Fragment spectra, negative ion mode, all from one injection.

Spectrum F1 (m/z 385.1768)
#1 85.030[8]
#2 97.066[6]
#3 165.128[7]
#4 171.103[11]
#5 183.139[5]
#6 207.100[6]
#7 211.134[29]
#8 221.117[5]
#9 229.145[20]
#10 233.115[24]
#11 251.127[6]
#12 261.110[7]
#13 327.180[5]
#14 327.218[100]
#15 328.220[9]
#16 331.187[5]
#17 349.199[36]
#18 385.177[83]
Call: Precursor loses HCl to 349.199. Fragments with one fitting formula: 97.066 C6H9O-, 85.030 C4H5O2-. Formula: undetermined. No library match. Energy setting: 27.5.

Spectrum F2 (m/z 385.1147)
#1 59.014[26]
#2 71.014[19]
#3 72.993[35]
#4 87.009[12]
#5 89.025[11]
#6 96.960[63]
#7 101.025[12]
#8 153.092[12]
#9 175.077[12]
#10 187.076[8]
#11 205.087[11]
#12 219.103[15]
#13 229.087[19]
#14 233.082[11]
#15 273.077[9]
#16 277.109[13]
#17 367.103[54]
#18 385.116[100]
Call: Fragments with one fitting formula: 101.025 C4H5O3-, 89.025 C3H5O3-, 87.009 C3H3O3-, 72.993 C2HO3-, 71.014 C3H3O2-, 59.014 C2H3O2-. Often a marker: 89.025 (lactate); isomers are possible. Formula: undetermined. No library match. Energy setting: 27.5.

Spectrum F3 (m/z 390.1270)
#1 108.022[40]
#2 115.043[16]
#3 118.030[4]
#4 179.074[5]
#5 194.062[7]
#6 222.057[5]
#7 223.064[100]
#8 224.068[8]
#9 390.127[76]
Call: Candidate ion formulas, none certain: C19H18F2N3O4- (score 0.09, explains 93%). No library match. Energy setting: 27.5.

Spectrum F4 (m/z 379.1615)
#1 59.014[100] (C2H3O2-)
#2 71.014[55] (C3H3O2-)
#3 73.030[18] (C3H5O2-)
#4 85.030[11] (C4H5O2-)
#5 89.025[79] (C3H5O3-)
#6 99.009[18] (C4H3O3-)
#7 101.024[36] (C4H5O3-)
#8 113.025[20] (C5H5O3-)
#9 119.035[16] (C4H7O4-)
#10 131.035[14] (C5H7O4-)
#11 149.046[34] (C5H9O5-)
#12 157.087[5] (C8H13O3-)
#13 161.046[5] (C6H9O5-)
#14 179.056[8] (C6H11O6-)
#15 191.056[9] (C7H11O6- (C9H16O4 lost))
#16 217.108[7] (C10H17O5- (C6H10O5 lost))
#17 247.119[5] (C11H19O6- (C5H8O4 lost))
#18 379.161[30] (precursor)
Call: Tentatively 3-Methyl-3-butenyl apiosyl-(1->6)-glucoside, C=C(C)CCOC1OC(COC2OCC(O)(CO)C2O)C(O)C(O)C1O or a related isomer (C16H28O10, [M-H]-). Estimated probability 0.51. Energy setting: 27.5.
Possible structures for C16H28O10 [M-H]- (probability): 3-Methyl-3-butenyl apiosyl-(1->6)-glucoside, C=C(C)CCOC1OC(COC2OCC(O)(CO)C2O)C(O)C(O)C1O: 10%; none of these: 90%

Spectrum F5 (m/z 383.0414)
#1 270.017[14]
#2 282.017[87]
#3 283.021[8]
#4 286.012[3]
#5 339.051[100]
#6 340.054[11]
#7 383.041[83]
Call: Precursor loses CO2 to 339.051. Candidate ion formulas, none certain: C19H11O9- (score 0.86, explains 83%). Top candidate: [M-H]- of C19H12O9. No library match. Energy setting: 27.5.

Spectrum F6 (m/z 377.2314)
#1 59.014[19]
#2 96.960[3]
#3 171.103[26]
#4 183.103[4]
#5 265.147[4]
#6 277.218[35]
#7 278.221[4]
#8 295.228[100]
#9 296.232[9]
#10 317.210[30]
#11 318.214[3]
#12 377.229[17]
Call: Precursor loses C2H4O2 to 317.210. Fragments with one fitting formula: 171.103 C9H15O3-, 59.014 C2H3O2-. Formula: undetermined. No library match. Energy setting: 27.5.

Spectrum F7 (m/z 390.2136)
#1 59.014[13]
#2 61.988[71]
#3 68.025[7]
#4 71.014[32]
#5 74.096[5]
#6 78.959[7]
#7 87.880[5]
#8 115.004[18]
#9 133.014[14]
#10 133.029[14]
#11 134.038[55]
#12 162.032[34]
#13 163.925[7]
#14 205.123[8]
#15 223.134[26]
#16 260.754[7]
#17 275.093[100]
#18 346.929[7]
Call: Fragments with one fitting formula: 115.004 C4H3O4-, 71.014 C3H3O2-, 68.025 C2H2N3-, 59.014 C2H3O2-. Formula: undetermined. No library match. Energy setting: 27.5.

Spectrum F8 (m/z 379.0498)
#1 79.957[7]
#2 119.050[100] (C8H7O-)
#3 120.054[4]
#4 135.045[16] (C8H7O2-)
#5 163.040[7] (C9H7O3-)
#6 199.007[38] (C8H7O4S- (C9H8O4 lost))
#7 215.002[21] (C8H7O5S- (C9H8O3 lost))
#8 242.997[4]
#9 379.050[20] (precursor)
Call: Tentative composition C17H15O8S-. Estimated probability 0.81. Energy setting: 27.5.

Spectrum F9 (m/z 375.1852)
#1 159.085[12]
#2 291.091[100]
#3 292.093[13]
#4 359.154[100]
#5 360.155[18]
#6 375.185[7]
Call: Candidate ion formulas, none certain: C18H31O6S- (score 0.09, explains 77%). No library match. Energy setting: 27.5.

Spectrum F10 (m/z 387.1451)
#1 59.014[23] (C2H3O2-)
#2 71.014[21] (C3H3O2-)
#3 73.030[8] (C3H5O2-)
#4 85.030[11] (C4H5O2-)
#5 89.025[11] (C3H5O3-)
#6 101.025[19] (C4H5O3-)
#7 113.025[9] (C5H5O3-)
#8 121.030[6] (C7H5O2-)
#9 136.017[75] (C7H4O3-•)
#10 137.025[15] (C7H5O3-)
#11 151.004[15]
#12 151.040[100] (C8H7O3-)
#13 161.046[6] (C6H9O5-)
#14 166.027[39] (C8H6O4-•)
#15 181.051[59] (C9H9O4-)
#16 357.098[21] (C19H17O7- (C2H6 lost))
#17 372.122[13] (C20H20O7-•)
#18 387.145[37] (precursor)
Call: [M-H]- of C21H24O7; probably Medioresil, COc1cc(C2OCC3C(c4cc(OC)c(O)c(OC)c4)OCC23)ccc1O or a near isomer. Class: Furanoid lignans. Estimated probability 0.90. Energy setting: 27.5.
Possible structures for C21H24O7 [M-H]- (probability): Medioresil, COc1cc(C2OCC3C(c4cc(OC)c(O)c(OC)c4)OCC23)ccc1O: 28%; none of these: 72%

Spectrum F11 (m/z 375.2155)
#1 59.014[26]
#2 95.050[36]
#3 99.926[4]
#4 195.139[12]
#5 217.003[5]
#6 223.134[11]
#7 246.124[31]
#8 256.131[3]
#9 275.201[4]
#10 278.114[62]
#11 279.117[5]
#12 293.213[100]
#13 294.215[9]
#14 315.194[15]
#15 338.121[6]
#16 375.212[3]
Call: Precursor loses C2H4O2 to 315.194. Fragments with one fitting formula: 95.050 C6H7O-, 59.014 C2H3O2-. Formula: undetermined. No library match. Energy setting: 27.5.

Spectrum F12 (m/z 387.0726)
#1 59.014[64] (C2H3O2-)
#2 71.014[39] (C3H3O2-)
#3 89.025[33] (C3H5O3-)
#4 101.024[19] (C4H5O3-)
#5 113.025[15] (C5H5O3-)
#6 119.035[14] (C4H7O4-)
#7 183.103[16]
#8 191.036[14] (C10H7O4- (C9H8O5 lost))
#9 227.035[20] (C13H7O4- (C6H8O5 lost))
#10 269.083[23] (C16H13O4- (C3H2O5 lost))
#11 271.025[26]
#12 271.097[17] (C16H15O4- (C3O5 lost))
#13 281.083[20] (C17H13O4- (C2H2O5 lost))
#14 297.077[22] (C17H13O5- (C2H2O4 lost))
#15 299.093[100] (C17H15O5- (C2O4 lost))
#16 325.072[21] (C18H13O6- (CH2O3 lost))
#17 343.082[36] (C18H15O7- (CO2 lost))
#18 387.073[89] (precursor)
Call: Likely formula C19H16O9 ([M-H]-, ion C19H15O9-). Estimated probability 0.82. Energy setting: 27.5.

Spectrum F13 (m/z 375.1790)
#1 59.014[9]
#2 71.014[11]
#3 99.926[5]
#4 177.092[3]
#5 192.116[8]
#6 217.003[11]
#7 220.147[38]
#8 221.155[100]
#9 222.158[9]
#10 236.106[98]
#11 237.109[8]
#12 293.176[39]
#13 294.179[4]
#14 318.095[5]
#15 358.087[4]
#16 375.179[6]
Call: Fragments with one fitting formula: 71.014 C3H3O2-, 59.014 C2H3O2-. Formula: undetermined. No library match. Energy setting: 27.5.

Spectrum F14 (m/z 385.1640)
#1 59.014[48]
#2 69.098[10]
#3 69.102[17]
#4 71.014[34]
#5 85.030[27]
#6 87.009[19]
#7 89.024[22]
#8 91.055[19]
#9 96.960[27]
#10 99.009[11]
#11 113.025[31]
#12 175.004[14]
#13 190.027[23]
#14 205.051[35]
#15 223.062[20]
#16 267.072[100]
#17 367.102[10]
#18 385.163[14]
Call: Fragments with one fitting formula: 113.025 C5H5O3-, 99.009 C4H3O3-, 91.055 C7H7-, 89.024 C3H5O3-, 87.009 C3H3O3-, 85.030 C4H5O2-, 71.014 C3H3O2-, 59.014 C2H3O2-. Often a marker: 113.025 (hexuronic acid or hexose fragment), 89.024 (lactate); isomers are possible. Candidate ion formulas, none certain: C15H30O9P- (score 0.47, explains 79%). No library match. Energy setting: 27.5.

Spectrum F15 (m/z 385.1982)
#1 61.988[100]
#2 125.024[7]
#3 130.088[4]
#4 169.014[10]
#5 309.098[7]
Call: Candidate ion formulas, none certain: C18H29N2O7- (score 0.66, explains 78%). Under C18H29N2O7-: fragments: 169.014 C7H5O5-, 125.024 C6H5O3-. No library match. Energy setting: 27.5.

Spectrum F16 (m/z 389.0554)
#1 59.014[12] (C2H3O2-)
#2 71.014[6] (C3H3O2-)
#3 79.957[7]
#4 89.025[5] (C3H5O3-)
#5 101.025[3]
#6 113.025[3]
#7 119.050[100] (C8H7O-)
#8 120.054[5]
#9 135.045[14] (C8H7O2-)
#10 163.040[6] (C9H7O3-)
#11 199.007[38] (C8H7O4S- (C7H10O6 lost))
#12 215.002[23] (C8H7O5S- (C7H10O5 lost))
#13 242.997[4]
#14 389.054[22] (precursor)
Call: Tentative composition C15H17O10S-. Estimated probability 0.55. Energy setting: 27.5.

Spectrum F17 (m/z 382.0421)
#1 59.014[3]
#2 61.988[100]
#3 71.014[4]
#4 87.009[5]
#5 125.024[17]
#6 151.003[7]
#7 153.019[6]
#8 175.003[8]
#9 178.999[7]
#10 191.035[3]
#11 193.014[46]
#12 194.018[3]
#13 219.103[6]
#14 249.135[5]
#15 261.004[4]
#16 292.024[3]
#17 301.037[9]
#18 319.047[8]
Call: Candidate ion formulas, none certain: C15H12NO11- (score 0.85, explains 84%); C16H16NO6S2- (score 0.13, explains 90%). Under C15H12NO11-: main product ions: 193.014 C9H5O5-, 153.019 C7H5O4-, 125.024 C6H5O3-, 87.009 C3H3O3-. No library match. Energy setting: 27.5.

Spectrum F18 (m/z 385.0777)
#1 57.035[13] (C3H5O-)
#2 59.014[15] (C2H3O2- acetate or sugar cross-ring ion)
#3 69.086[4]
#4 71.014[5] (C3H3O2-)
#5 72.993[4]
#6 83.014[8] (C4H3O2-)
#7 85.030[100] (C4H5O2-)
#8 103.004[4]
#9 129.020[7] (C5H5O4-)
#10 134.038[5]
#11 135.045[18] (C8H7O2-)
#12 145.014[5] (C5H5O5-)
#13 147.030[7] (C5H7O5-)
#14 187.025[4] (C7H7O6- (C9H10O5 lost))
#15 191.020[22] (C6H7O7- (piece *C(C(=O)O)C(O)C(O)C(O)C(=O)O))
#16 197.046[3]
#17 209.030[16] (C6H9O8- (piece *OC(C(=O)O)C(O)C(O)C(O)C(=O)O))
#18 223.046[8] (C7H11O8- (C9H6O3 lost))
Call: Likely O-Feruloylgalactaric acid, COc1cc(C=CC(=O)OC(C(=O)O)C(O)C(O)C(O)C(=O)O)ccc1O (C16H18O11, [M-H]-). Estimated probability 0.80. Energy setting: 27.5.
Possible structures for C16H18O11 [M-H]- (probability): O-Feruloylgalactaric acid, COc1cc(C=CC(=O)OC(C(=O)O)C(O)C(O)C(O)C(=O)O)ccc1O: 80%; none of these: 20%

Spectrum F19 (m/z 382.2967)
#1 59.014[100] (C2H3O2-)
#2 61.988[9]
#3 325.185[5]
Call: Tentative composition C22H40NO4-. Estimated probability 0.69. Energy setting: 27.5.
Possible structures for C22H41NO4 [M-H]- (probability): [(E,2S,3R)-2-acetamido-3-hydroxyoctadec-4-enyl] acetate, CCCCCCCCCCCCCC=CC(O)C(COC(C)=O)NC(C)=O: 13%; none of these: 87%

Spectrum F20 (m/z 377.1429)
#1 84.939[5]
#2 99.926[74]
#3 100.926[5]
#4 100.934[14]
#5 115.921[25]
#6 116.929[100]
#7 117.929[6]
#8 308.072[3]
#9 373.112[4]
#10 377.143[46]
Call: Likely iron adduct ion: FeC16H32NO3Cl-. Estimated probability 0.59. Energy setting: 27.5.

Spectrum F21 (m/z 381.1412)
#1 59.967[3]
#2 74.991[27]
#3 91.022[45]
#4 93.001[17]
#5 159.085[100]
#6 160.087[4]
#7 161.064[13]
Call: Candidate ion formulas, none certain: C19H26ClN2O2S- (score 0.50, explains 84%). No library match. Energy setting: 27.5.

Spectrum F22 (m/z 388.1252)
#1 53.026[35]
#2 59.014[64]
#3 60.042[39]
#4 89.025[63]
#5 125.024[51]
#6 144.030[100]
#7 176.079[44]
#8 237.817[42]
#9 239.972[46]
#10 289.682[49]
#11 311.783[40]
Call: Tentative composition C16H22NO10-. Energy setting: 27.5.

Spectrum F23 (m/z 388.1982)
#1 59.014[16] (C2H3O2-)
#2 61.988[100]
#3 95.056[14]
#4 117.113[19]
#5 130.104[16]
#6 262.947[19]
Call: Tentative composition C18H30NO8-. Estimated probability 0.52. Energy setting: 27.5.

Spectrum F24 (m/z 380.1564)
#1 59.014[26] (C2H3O2-)
#2 71.014[38] (C3H3O2-)
#3 71.050[7] (C4H7O-)
#4 85.030[5] (C4H5O2-)
#5 88.041[7] (C3H6NO2-)
#6 89.025[9] (C3H5O3-)
#7 101.025[7] (C4H5O3-)
#8 113.025[4] (C5H5O3-)
#9 119.035[7] (C4H7O4-)
#10 128.072[2]
#11 137.025[3] (C7H5O3-)
#12 146.083[59] (C6H12NO3-)
#13 147.086[3]
#14 217.004[2]
#15 308.136[7] (C12H22NO8- (C3H4O2 lost))
#16 362.146[2]
#17 380.157[100] (precursor)
Call: [M-H]- of C15H27NO10; probably CC(C)(COC1OC(CO)C(O)C(O)C1O)C(O)C(=O)NCCC(=O)O or a near isomer. Class: Fatty Acyls. Estimated probability 0.70. Energy setting: 27.5.
Possible structures for C15H27NO10 [M-H]- (probability): CC(C)(COC1OC(CO)C(O)C(O)C1O)C(O)C(=O)NCCC(=O)O: 70%; none of these: 30%

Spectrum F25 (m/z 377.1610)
#1 93.035[4]
#2 121.030[6] (C7H5O2-)
#3 122.038[15] (C7H6O2-•)
#4 123.009[4]
#5 124.017[7]
#6 125.025[9] (C6H5O3-)
#7 149.025[37] (C8H5O3-)
#8 150.032[88] (C8H6O3-•)
#9 151.036[4]
#10 164.048[8]
#11 165.056[100] (C9H9O3-)
#12 166.060[6]
#13 169.014[11] (C7H5O5-)
#14 180.043[7]
#15 195.066[52] (C10H11O4- (C10H14O3 lost))
#16 302.054[14]
#17 314.116[7]
#18 329.139[20] (C19H21O5- (CH4O2 lost))
Call: Tentatively 4,7,9,9'-Tetrahydroxy-3,3'-dimethoxy-8-O-4'-neolignan, COc1cc(C(O)C(CO)Oc2ccc(CCCO)cc2OC)ccc1O (C20H26O7, [M-H]-). Estimated probability 0.51. Energy setting: 27.5.
Possible structures for C20H26O7 [M-H]- (probability): 4,7,9,9'-Tetrahydroxy-3,3'-dimethoxy-8-O-4'-neolignan, COc1cc(C(O)C(CO)Oc2ccc(CCCO)cc2OC)ccc1O: 51%; none of these: 49%

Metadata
Source given for the study: Stachyurus yunnanensis
MS platform: Q Exactive
Project: Reference metabolome of Stachyurus yunnanensis, several tissues, redundant spectra removed
